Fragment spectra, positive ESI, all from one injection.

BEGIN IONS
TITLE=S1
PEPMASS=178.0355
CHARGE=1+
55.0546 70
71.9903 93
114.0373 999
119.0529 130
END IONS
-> [M+H]+ of C6H11NOS2; best candidate, uncertain: sulforaphane, C[S+]([O-])CCCCN=C=S. Elutes at 9.5 min.
Ranked candidates for C6H11NOS2 [M+H]+: 0.53 sulforaphane, C[S+]([O-])CCCCN=C=S | 0.47 other
Peak formulas, by exact mass: 55.0546 = C4H7+ | 71.9903 = C2H2NS+ | 114.0373 = C5H8NS+ | 119.0529 = C5H11OS+

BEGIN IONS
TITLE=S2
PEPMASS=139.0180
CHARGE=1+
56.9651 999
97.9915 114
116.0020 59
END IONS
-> Reads as calcium adduct ion (CaC4H7N2O+). Elutes at 5.9 min.

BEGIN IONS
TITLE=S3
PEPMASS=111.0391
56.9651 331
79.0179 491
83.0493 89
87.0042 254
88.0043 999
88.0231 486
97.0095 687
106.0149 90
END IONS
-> No confident formula. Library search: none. Elutes at 7.2 min.

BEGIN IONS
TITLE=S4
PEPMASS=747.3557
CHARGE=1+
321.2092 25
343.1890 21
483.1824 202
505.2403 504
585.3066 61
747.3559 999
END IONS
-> C37H56NaO14+; most likely C37H56O14 as [M+Na]+. No structure assigned. This ion alone may not settle the call. Elutes at 9.1 min.
Peak formulas, by exact mass: 343.1890 = C19H28NaO4+ | 505.2403 = C25H38NaO9+ | 585.3066 = C33H45O9+ | 747.3559 = precursor

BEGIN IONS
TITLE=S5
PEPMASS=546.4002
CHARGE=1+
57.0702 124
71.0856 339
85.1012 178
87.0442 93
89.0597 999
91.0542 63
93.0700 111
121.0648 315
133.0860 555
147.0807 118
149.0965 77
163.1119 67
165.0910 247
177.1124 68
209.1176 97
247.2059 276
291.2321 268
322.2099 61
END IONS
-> [M+NH4]+ of C29H52O8; best candidate, uncertain: CCCCCCCCCc1ccc(OCCOCCOCCOCCOCCOCCOCCO)cc1. Elutes at 10.4 min.
Ranked candidates for C29H52O8 [M+NH4]+: 0.52 CCCCCCCCCc1ccc(OCCOCCOCCOCCOCCOCCOCCO)cc1 | 0.09 CCCCCCC(C)(C)c1ccc(OCCOCCOCCOCCOCCOCCOCCO)cc1 | 0.04 CCC(C)CCC(CC)c1ccc(OCCOCCOCCOCCOCCOCCOCCO)cc1 | 0.35 other
Peak formulas, by exact mass: 57.0702 = C4H9+ | 71.0856 = C5H11+ | 85.1012 = C6H13+ | 87.0442 = C4H7O2+ | 91.0542 = C7H7+ | 93.0700 = C7H9+ | 121.0648 = C8H9O+ | 147.0807 = C10H11O+ | 149.0965 = C10H13O+ | 163.1119 = C11H15O+ | 165.0910 = C10H13O2+ | 209.1176 = C12H17O3+ | 247.2059 = C17H27O+ | 291.2321 = C19H31O2+

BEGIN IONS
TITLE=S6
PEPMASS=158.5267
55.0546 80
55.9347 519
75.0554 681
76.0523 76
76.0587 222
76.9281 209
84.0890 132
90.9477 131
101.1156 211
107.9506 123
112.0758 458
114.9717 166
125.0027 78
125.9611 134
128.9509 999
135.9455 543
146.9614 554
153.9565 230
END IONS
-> Likely inorganic or metal-containing ion. This scan alone may not settle the call. Elutes at 5.3 min.

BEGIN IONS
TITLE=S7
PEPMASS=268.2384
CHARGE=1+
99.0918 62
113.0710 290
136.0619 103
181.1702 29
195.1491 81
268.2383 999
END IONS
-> Fragments with one fitting formula: 113.0710 C5H9N2O+, 99.0918 C5H11N2+. No confident formula. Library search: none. Elutes at 5.8 min.

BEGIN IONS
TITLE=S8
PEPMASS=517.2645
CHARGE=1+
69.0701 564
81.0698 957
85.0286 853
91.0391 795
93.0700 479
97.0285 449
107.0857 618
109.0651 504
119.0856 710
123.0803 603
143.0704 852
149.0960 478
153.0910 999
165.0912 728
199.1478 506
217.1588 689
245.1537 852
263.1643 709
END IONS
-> Best ion formula, uncertain: C25H41O11+. Elutes at 5.6 min.
Peak formulas, by exact mass: 69.0701 = C5H9+ | 81.0698 = C6H9+ | 85.0286 = C4H5O2+ | 91.0391 = C3H7O3+ | 93.0700 = C7H9+ | 97.0285 = C5H5O2+ | 107.0857 = C8H11+ | 109.0651 = C7H9O+ | 119.0856 = C9H11+ | 123.0803 = C8H11O+ | 143.0704 = C7H11O3+ | 149.0960 = C10H13O+ | 153.0910 = C9H13O2+ | 165.0912 = C10H13O2+ | 199.1478 = C15H19+ | 217.1588 = C15H21O+ | 245.1537 = C16H21O2+ | 263.1643 = C16H23O3+

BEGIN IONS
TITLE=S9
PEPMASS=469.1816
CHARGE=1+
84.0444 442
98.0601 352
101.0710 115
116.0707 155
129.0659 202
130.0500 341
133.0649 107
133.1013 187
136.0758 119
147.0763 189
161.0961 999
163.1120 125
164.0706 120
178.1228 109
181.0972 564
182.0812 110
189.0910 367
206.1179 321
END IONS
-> C21H29N2O10+; most likely C21H28N2O10 as [M+H]+. No structure assigned. Elutes at 5.3 min.
Peak formulas, by exact mass: 84.0444 = C4H6NO+ | 98.0601 = C5H8NO+ | 101.0710 = C4H9N2O+ | 116.0707 = C5H10NO2+ | 129.0659 = C5H9N2O2+ | 130.0500 = C5H8NO3+ | 133.0649 = C9H9O+ | 133.1013 = C10H13+ | 136.0758 = C8H10NO+ | 147.0763 = C5H11N2O3+ | 161.0961 = C11H13O+ | 163.1120 = C11H15O+ | 164.0706 = C9H10NO2+ | 178.1228 = C11H16NO+ | 181.0972 = C9H13N2O2+ | 182.0812 = C9H12NO3+ | 189.0910 = C12H13O2+ | 206.1179 = C12H16NO2+

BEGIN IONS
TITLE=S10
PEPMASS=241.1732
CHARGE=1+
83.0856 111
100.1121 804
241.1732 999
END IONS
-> Likely N,N'-Dicyclohexylthiourea, S=C(NC1CCCCC1)NC1CCCCC1 (C13H24N2S, [M+H]+). Elutes at 10.3 min.
Ranked candidates for C13H24N2S [M+H]+: 0.89 N,N'-Dicyclohexylthiourea, S=C(NC1CCCCC1)NC1CCCCC1 | 0.11 other
Peak formulas, by exact mass: 83.0856 = C6H11+ | 100.1121 = C6H14N+ | 241.1732 = precursor

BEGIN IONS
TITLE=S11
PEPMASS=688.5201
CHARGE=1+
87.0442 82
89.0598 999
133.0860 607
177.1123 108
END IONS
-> C34H74NO12+; most likely C34H70O12 as [M+NH4]+. No structure assigned. Elutes at 11.0 min.
Ranked candidates for C34H70O12 [M+NH4]+: 0.36 CCCCCCCCCCCCOCCOCCOCCOCCOCCOCCOCCOCCOCCOCCOCCO | 0.04 CCCCCCCCCCC(C)OCCOCCOCCOCCOCCOCCOCCOCCOCCOCCOCCO (in silico) | 0.60 other
Peak formulas, by exact mass: 87.0442 = C4H7O2+ | 89.0598 = C4H9O2+ | 133.0860 = C6H13O3+ | 177.1123 = C8H17O4+

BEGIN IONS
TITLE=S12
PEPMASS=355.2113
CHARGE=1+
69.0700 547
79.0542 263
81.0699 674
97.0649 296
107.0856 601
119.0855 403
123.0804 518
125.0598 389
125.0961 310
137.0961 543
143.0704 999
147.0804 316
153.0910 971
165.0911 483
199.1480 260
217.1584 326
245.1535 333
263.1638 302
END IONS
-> A weak lead: MG 16:4;O2, C19H30O6, [M+H]+. Elutes at 5.6 min.
Peak formulas, by exact mass: 69.0700 = C5H9+ | 79.0542 = C6H7+ | 81.0699 = C6H9+ | 97.0649 = C6H9O+ | 107.0856 = C8H11+ | 119.0855 = C9H11+ | 123.0804 = C8H11O+ | 125.0598 = C7H9O2+ | 125.0961 = C8H13O+ | 137.0961 = C9H13O+ | 143.0704 = C7H11O3+ | 147.0804 = C10H11O+ | 153.0910 = C9H13O2+ | 165.0911 = C10H13O2+ | 217.1584 = C15H21O+ | 245.1535 = C16H21O2+ | 263.1638 = C16H23O3+

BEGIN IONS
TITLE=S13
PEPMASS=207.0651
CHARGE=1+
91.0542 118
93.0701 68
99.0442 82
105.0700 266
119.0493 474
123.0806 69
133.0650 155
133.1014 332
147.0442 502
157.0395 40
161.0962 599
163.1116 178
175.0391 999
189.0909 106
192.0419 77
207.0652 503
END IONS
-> Likely Sinapic acid, COc1cc(C=CC(=O)O)cc(OC)c1O or a close isomer (C11H12O5, [M+H-H2O]+). Elutes at 6.7 min.
Ranked candidates for C11H12O5 [M+H-H2O]+: 0.12 Sinapic acid, COc1cc(C=CC(=O)O)cc(OC)c1O | 0.04 3-hydroxy-1-(4-hydroxy-3,5-dimethoxyphenyl)prop-2-en-1-one, COc1cc(C(=O)C=CO)cc(OC)c1O | 0.84 other
Peak formulas, by exact mass: 91.0542 = C7H7+ | 93.0701 = C7H9+ | 99.0442 = C5H7O2+ | 105.0700 = C8H9+ | 119.0493 = C8H7O+ | 123.0806 = C8H11O+ | 133.0650 = C9H9O+ | 147.0442 = C9H7O2+ | 175.0391 = C10H7O3+ | 207.0652 = precursor

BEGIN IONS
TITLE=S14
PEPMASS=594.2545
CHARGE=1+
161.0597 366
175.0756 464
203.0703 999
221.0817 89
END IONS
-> C29H40NO12+; most likely C29H36O12 as [M+NH4]+. No structure assigned. Elutes at 6.2 min.
Peak formulas, by exact mass: 161.0597 = C10H9O2+ | 175.0756 = C11H11O2+ | 203.0703 = C12H11O3+ | 221.0817 = C12H13O4+

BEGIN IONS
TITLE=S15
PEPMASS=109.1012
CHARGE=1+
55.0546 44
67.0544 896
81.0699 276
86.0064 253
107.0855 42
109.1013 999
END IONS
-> Best ion formula, uncertain: C8H13+. Elutes at 5.1 min.
Peak formulas, by exact mass: 55.0546 = C4H7+ | 67.0544 = C5H7+ | 81.0699 = C6H9+ | 109.1013 = precursor

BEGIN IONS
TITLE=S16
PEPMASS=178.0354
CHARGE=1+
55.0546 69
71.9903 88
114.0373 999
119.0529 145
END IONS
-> [M+H]+ of C6H11NOS2; best candidate, uncertain: sulforaphane, C[S+]([O-])CCCCN=C=S. Elutes at 10.1 min.
Ranked candidates for C6H11NOS2 [M+H]+: 0.53 sulforaphane, C[S+]([O-])CCCCN=C=S | 0.47 other
Peak formulas, by exact mass: 55.0546 = C4H7+ | 71.9903 = C2H2NS+ | 114.0373 = C5H8NS+ | 119.0529 = C5H11OS+

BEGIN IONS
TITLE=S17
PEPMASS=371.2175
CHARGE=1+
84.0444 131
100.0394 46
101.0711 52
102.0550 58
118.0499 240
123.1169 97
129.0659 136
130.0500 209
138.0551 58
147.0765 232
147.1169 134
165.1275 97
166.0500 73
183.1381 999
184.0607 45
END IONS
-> C18H31N2O6+; most likely C18H30N2O6 as [M+H]+. No structure assigned. Elutes at 7.0 min.
Peak formulas, by exact mass: 84.0444 = C4H6NO+ | 100.0394 = C4H6NO2+ | 101.0711 = C4H9N2O+ | 102.0550 = C4H8NO2+ | 118.0499 = C4H8NO3+ | 123.1169 = C9H15+ | 129.0659 = C5H9N2O2+ | 130.0500 = C5H8NO3+ | 138.0551 = C7H8NO2+ | 147.0765 = C5H11N2O3+ | 147.1169 = C11H15+ | 165.1275 = C11H17O+ | 166.0500 = C8H8NO3+ | 183.1381 = C11H19O2+ | 184.0607 = C8H10NO4+

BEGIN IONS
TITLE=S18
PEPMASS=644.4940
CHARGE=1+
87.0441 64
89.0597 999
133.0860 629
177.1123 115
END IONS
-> C32H70NO11+; most likely C32H66O11 as [M+NH4]+. No structure assigned. Elutes at 11.2 min.
Ranked candidates for C32H66O11 [M+NH4]+: 0.37 CCCCCCCCCCCCOCCOCCOCCOCCOCCOCCOCCOCCOCCOCCO | 0.06 CC(C)CC(C)CC(CC(C)C)OCCOCCOCCOCCOCCOCCOCCOCCOCCOCCO | 0.04 CCCCCCCCCCC(C)OCCOCCOCCOCCOCCOCCOCCOCCOCCOCCO (in silico) | 0.53 other
Peak formulas, by exact mass: 87.0441 = C4H7O2+ | 89.0597 = C4H9O2+ | 133.0860 = C6H13O3+ | 177.1123 = C8H17O4+

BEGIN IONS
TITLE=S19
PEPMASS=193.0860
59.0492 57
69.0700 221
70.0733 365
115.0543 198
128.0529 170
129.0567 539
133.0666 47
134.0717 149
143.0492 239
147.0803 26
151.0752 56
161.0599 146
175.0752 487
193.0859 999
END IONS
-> C11H13O3+; most likely C11H12O3 as [M+H]+. No structure assigned. Elutes at 6.2 min.
Ranked candidates for C11H12O3 [M+H]+: 0.36 Dehydrozingerone, COc1cc(C=CC(C)=O)ccc1O | 0.07 Nodulisporone, COc1cccc2c1C(=O)CCC2O | 0.06 4-(3-hydroxy-4-methoxyphenyl)but-3-en-2-one, COc1ccc(C=CC(C)=O)cc1O | 0.51 other
Peak formulas, by exact mass: 59.0492 = C3H7O+ | 69.0700 = C5H9+ | 115.0543 = C9H7+ | 143.0492 = C10H7O+ | 147.0803 = C10H11O+ | 151.0752 = C9H11O2+ | 161.0599 = C10H9O2+ | 175.0752 = C11H11O2+ | 193.0859 = precursor

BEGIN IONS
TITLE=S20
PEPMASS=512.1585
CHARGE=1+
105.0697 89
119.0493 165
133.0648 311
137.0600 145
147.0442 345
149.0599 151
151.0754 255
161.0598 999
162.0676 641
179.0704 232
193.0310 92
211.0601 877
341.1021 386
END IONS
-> Fragments with one fitting formula: 151.0754 C9H11O2+, 137.0600 C8H9O2+, 105.0697 C8H9+. No confident formula. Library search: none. Elutes at 5.4 min.

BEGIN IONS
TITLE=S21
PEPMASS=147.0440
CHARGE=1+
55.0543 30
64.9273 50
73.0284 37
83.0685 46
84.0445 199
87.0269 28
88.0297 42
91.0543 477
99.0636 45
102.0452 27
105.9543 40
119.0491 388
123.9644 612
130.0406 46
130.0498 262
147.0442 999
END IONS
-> Composition C9H7O2+; not identified further. This scan alone may not settle the call. Elutes at 5.4 min.

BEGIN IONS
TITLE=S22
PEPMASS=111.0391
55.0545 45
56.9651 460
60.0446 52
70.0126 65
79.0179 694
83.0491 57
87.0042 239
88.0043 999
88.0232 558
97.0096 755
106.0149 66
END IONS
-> Fragments with one fitting formula: 60.0446 C2H6NO+. No confident formula. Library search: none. Elutes at 6.1 min.

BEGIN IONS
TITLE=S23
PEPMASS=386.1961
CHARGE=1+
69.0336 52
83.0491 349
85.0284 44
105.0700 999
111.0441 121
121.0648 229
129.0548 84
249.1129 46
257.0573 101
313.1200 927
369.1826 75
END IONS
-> C22H28NO5+; most likely C22H24O5 as [M+NH4]+. No structure assigned. Elutes at 10.6 min.
Peak formulas, by exact mass: 69.0336 = C4H5O+ | 83.0491 = C5H7O+ | 85.0284 = C4H5O2+ | 105.0700 = C8H9+ | 111.0441 = C6H7O2+ | 121.0648 = C8H9O+ | 129.0548 = C6H9O3+ | 249.1129 = C14H17O4+

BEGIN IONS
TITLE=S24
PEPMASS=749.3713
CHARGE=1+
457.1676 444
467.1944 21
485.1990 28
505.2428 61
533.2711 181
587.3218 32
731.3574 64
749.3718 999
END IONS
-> Ranked ion formulas (unconfirmed): C41H51F2N4O7+ (score 0.43, explains 80%); C44H53ClF3N2O3+ (score 0.14, explains 84%). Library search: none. Elutes at 8.9 min.

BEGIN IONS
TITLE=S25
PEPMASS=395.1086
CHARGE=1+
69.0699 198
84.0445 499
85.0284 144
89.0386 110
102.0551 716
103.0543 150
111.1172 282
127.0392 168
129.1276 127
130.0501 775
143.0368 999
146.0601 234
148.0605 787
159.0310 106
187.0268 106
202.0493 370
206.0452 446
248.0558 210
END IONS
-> Ranked ion formulas (unconfirmed): C17H19N2O9+ (score 0.86, explains 91%). The first would be C17H18N2O9 as [M+H]+. Assuming C17H19N2O9+: assigned ions: 248.0558 C12H10NO5+, 206.0452 C10H8NO4+, 202.0493 C11H8NO3+, 148.0605 C5H10NO4+, 146.0601 C9H8NO+, 130.0501 C5H8NO3+, 127.0392 C6H7O3+, 103.0543 C8H7+, 102.0551 C4H8NO2+, 89.0386 C7H5+, 85.0284 C4H5O2+, 84.0445 C4H6NO+, 69.0699 C5H9+. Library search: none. Elutes at 5.1 min.

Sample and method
Source: Arabidopsis thaliana
Instrument: Q Exactive
This injection: genotype: tt4-2 mutant expressing kava SPS1
Dataset: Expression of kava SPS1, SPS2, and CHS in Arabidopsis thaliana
Keywords: kava, Piper methysticum
Repository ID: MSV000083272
